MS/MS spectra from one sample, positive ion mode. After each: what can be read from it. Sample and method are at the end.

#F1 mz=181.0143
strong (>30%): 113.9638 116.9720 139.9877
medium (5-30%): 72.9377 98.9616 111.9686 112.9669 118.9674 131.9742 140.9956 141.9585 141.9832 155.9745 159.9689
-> Reads as inorganic or metal-containing ion. Confidence 0.80. Observed at 8.2 min.

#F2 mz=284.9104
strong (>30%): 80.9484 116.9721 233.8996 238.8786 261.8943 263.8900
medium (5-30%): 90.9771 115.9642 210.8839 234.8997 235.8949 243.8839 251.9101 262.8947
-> Reads as inorganic or metal-containing ion. Confidence 0.80. Observed at 8.2 min.

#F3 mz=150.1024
strong (>30%): 88.0047 109.0762 [C6H9N2+ loss of C2H3N] 111.0792 150.1024 [precursor]
medium (5-30%): 93.0451 [C5H5N2+ loss of C3H7N] 97.0098 108.9044 110.0714 [C5H8N3+ loss of C3H4] 110.0840 111.0204 115.9642 124.0869 [C6H10N3+ loss of C2H2] 133.9744 134.0711 [C7H8N3+ loss of CH4]
-> Best ion formula, uncertain: C8H12N3+. May be an in-source fragment. Confidence 0.85. Observed at 8.3 min.

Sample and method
Source: Homo sapiens
Instrument: Q Exactive
Sample metadata: material: blood plasma
Data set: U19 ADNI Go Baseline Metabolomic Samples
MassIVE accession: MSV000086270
